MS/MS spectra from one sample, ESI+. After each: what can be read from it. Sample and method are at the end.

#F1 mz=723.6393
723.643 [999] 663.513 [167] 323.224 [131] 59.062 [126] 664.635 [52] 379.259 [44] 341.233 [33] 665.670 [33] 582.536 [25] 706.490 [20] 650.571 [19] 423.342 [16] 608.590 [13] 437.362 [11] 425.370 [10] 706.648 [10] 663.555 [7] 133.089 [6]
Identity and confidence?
Tentative composition C47H83N2O3+. Another ion of the same compound would help confirm this. Retention 9.3 min.

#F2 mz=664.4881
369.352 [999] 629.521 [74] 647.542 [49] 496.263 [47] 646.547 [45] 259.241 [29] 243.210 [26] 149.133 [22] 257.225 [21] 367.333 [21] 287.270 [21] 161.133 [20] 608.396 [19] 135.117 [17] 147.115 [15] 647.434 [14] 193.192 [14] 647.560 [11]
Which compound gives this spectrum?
Candidate ion formulas, none certain: C37H66N3O7+ (score 0.09, explains 57%). Retention 10.7 min.

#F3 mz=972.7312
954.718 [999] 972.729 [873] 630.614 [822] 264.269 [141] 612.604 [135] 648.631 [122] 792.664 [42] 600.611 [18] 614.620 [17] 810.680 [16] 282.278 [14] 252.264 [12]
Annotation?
Ion formula C54H102NO13+; adduct and structure open. This scan alone may not settle the call. Retention 7.7 min.

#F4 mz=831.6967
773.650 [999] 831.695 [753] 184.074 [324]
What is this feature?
Tentative composition C48H97NO7P+. What was isolated is the M+1 isotope of that ion. Retention 7.6 min.

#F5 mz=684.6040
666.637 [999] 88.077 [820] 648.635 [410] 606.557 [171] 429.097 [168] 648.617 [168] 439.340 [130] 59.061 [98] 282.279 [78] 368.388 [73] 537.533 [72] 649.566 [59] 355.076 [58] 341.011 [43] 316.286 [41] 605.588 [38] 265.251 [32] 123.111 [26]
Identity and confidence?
Losses from the precursor: C6H6 to 606.557. By mass alone: 59.061 C2H7N2+. Retention 8.5 min.

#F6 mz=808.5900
361.272 [999] 448.353 [765] [C24H51NO4P+] 667.598 [449] 184.073 [198] [C5H15NO4P+] 749.514 [116] [C43H74O8P+ (C3H9N lost)] 625.510 [79] 484.280 [75] [C25H43NO6P+] 363.361 [61] [C25H47O+] 350.377 [54] [C24H48N+] 389.307 [50] [C25H41O3+] 203.181 [48] [C15H23+] 420.318 [44] 269.227 [37] 522.395 [30] 493.413 [30]
Which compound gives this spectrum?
Tentative composition C46H83NO8P+. Retention 8.4 min.

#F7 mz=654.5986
619.566 [999] [C40H75O4+ (H2O + NH3 lost)] 647.565 [467] 353.309 [170] [C25H39N+•] 637.279 [145] 647.535 [136] 355.328 [124] 341.314 [91] 369.369 [63] 267.269 [54] [C18H35O+] 381.340 [48] 647.603 [42] 636.648 [41] 636.673 [41] 313.275 [29] 266.278 [27] 637.315 [21] 369.340 [16]
Annotation?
Ion C40H80NO5+, likely [M+NH4]+ of C40H76O5; structure open. This scan alone may not settle the call. Retention 8.9 min.

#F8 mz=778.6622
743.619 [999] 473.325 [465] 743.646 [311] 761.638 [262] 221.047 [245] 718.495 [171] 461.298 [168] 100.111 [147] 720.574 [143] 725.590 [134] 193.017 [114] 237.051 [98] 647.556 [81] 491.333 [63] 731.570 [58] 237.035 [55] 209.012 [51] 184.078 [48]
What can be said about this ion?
Losses from the precursor: NH3 to 761.638. By mass alone: 100.111 C6H14N+. Retention 8.8 min.

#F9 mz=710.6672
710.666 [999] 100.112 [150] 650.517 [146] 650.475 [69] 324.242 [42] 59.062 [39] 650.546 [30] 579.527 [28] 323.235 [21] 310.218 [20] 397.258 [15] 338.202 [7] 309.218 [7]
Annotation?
Tentative composition C44H88NO5+. Retention 8.8 min.

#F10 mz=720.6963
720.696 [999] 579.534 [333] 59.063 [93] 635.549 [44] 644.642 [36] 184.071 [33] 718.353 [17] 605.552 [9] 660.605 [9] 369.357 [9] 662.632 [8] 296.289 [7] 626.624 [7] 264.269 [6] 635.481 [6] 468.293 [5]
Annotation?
Candidate ion formulas, none certain: C45H90N3O3+ (score 0.34, explains 55%). Retention 8.7 min.

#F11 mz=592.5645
574.556 [999] [C38H72NO2+ (H2O lost)] 262.255 [405] [C18H32N+] 592.565 [217] [C38H74NO3+ precursor] 534.351 [174] 280.262 [96] [C18H34NO+] 544.532 [77] 250.259 [71] 556.530 [70] 556.549 [65] [C38H70NO+ (2 H2O lost)] 236.239 [59] [C16H30N+] 264.269 [42] [C18H34N+] 575.429 [37] 305.147 [31] 252.266 [24] 59.062 [21] 282.277 [12] 493.413 [10]
What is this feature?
A weak lead: Cer 38:2;O2, C38H73NO3, [M+H]+. Retention 7.7 min.

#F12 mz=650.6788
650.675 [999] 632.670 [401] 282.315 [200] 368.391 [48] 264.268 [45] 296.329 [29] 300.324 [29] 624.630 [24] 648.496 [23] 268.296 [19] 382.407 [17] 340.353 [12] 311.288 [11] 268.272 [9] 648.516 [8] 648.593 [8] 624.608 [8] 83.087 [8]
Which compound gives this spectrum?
Candidate ion formulas, none certain: C43H88NO2+ (score 0.95, explains 52%). If right, neutral C43H87NO2, [M+H]+. Under C43H88NO2+: fragments: 632.670 C43H86NO+, 382.407 C25H52NO+, 368.391 C24H50NO+, 282.315 C19H40N+, 264.268 C18H34N+. Losses from the precursor: H2O to 632.670. Retention 9.5 min.

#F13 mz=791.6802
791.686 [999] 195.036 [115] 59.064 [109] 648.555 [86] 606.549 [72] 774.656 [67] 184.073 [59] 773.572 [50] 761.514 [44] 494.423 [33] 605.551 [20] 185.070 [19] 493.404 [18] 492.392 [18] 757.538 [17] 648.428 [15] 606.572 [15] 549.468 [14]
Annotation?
Losses from the precursor: NH3 to 774.656. Retention 9.5 min.

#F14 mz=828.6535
770.606 [999] [C44H85NO7P+ (C3H6O lost)] 828.644 [521] [C47H91NO8P+ precursor] 184.073 [166] [C5H15NO4P+] 385.275 [26] 444.323 [22] 687.575 [11]
Identity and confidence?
Tentative composition C47H91NO8P+. Retention 7.3 min.

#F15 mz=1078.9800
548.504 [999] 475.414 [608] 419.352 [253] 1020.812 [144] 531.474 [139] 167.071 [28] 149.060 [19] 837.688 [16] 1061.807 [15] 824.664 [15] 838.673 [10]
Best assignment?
Tentative composition C70H128NO6+. Another ion of the same compound would help confirm this. Some main peaks are unassigned, so the spectrum may be mixed. Retention 8.3 min.

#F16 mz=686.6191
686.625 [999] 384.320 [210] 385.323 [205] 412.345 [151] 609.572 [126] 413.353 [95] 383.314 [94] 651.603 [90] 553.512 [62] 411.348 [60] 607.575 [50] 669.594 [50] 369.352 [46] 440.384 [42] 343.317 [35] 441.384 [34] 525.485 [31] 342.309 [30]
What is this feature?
Tentative composition C41H82NO6+. What was isolated is the M+2 isotope of that ion. Retention 9.3 min.

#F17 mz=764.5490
579.533 [999] [C37H71O4+ (C3H8NO6P lost)] 184.073 [387] [C5H15NO4P+] 705.479 [205] 186.078 [170] 760.585 [164] 185.076 [150] 623.496 [34] 187.082 [34] 706.567 [31] 734.556 [29] 581.486 [25] 762.139 [25] 756.552 [23] 125.001 [20] 146.982 [20]
Identity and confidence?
Tentative composition C40H79NO10P+. This scan alone may not settle the call. Retention 6.7 min.

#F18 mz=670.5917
341.305 [999] [C21H41O3+] 313.274 [913] [C19H37O3+] 635.592 [549] 397.332 [242] [C24H45O4+] 653.573 [201] [C40H77O6+ (NH3 lost)] 411.349 [178] [C25H47O4+] 425.363 [152] [C26H49O4+] 453.389 [120] 369.338 [100] [C23H45O3+] 383.316 [95] [C23H43O4+] 481.426 [86] [C30H57O4+ (C10H23NO2 lost)] 537.487 [84] [C34H65O4+ (C6H15NO2 lost)] 509.455 [75] [C32H61O4+ (C8H19NO2 lost)] 369.300 [59] [C22H41O4+] 370.349 [52] 495.445 [45] [C31H59O4+ (C9H21NO2 lost)] 565.524 [44] 467.412 [32]
Identity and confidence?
Tentative composition C40H80NO6+. Retention 9.0 min.

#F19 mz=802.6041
744.554 [999] [C41H79NO8P+ (C2H6N2 lost)] 184.074 [124] [C5H15NO4P+] 743.463 [90] 619.468 [80] [C34H68O7P+ (C9H17N3O lost)]
What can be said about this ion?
Tentative composition C43H85N3O8P+. Another ion of the same compound would help confirm this. Retention 6.1 min.

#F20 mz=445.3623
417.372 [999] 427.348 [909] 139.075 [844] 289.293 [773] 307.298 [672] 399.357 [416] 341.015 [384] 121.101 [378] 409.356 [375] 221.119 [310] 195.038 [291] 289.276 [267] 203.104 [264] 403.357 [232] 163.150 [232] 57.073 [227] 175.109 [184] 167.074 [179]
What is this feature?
Losses from the precursor: CH2O2 to 399.357. By mass alone: 121.101 C9H13+. Retention 9.6 min.

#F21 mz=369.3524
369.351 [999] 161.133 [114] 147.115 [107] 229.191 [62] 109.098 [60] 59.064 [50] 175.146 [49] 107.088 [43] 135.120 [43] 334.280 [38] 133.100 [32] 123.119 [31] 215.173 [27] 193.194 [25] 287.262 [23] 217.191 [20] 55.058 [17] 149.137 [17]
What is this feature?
Ion formula C27H45+; adduct and structure open. Retention 9.7 min.

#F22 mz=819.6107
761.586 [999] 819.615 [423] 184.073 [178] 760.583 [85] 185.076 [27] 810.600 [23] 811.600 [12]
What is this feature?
[M+H]+ of PC O-40:7, C48H84NO7P. What was isolated is the M+1 isotope of that ion. Retention 6.7 min.

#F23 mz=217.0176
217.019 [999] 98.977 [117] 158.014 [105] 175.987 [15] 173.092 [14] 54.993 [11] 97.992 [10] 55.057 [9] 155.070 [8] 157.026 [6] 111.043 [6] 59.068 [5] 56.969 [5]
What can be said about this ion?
Likely iron adduct ion: FeC10H11NO+. Retention 9.5 min.

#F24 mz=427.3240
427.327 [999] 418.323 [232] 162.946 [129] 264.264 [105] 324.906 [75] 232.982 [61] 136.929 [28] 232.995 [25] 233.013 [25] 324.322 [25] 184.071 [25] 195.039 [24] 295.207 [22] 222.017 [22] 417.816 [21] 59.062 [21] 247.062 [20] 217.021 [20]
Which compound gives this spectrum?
By mass alone: 59.062 C2H7N2+. Retention 8.6 min.

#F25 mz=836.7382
563.462 [999] 537.452 [880] [C33H61O5+] 591.498 [733] [C37H67O5+] 549.487 [500] [C35H65O4+] 523.469 [446] [C33H63O4+] 819.711 [268] [C51H95O7+ (NH3 lost)] 551.499 [214] 577.511 [201] [C36H67NO4+•] 565.477 [146] 184.073 [138] [C9H12O4+•] 535.428 [104] 521.456 [91] [C33H61O4+] 776.567 [83] 819.678 [77] 597.476 [69] [C35H65O7+] 619.525 [67] 599.501 [62] 801.696 [61] [C51H93O6+ (H2O + NH3 lost)]
What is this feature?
Ion formula C51H98NO7+; adduct and structure open. Retention 9.3 min.

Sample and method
Organism or sample type: Homo sapiens
Sample: method: positive mode QTOF; clinical group: bipolar disorder (type I); material: fasted plasma
Dataset: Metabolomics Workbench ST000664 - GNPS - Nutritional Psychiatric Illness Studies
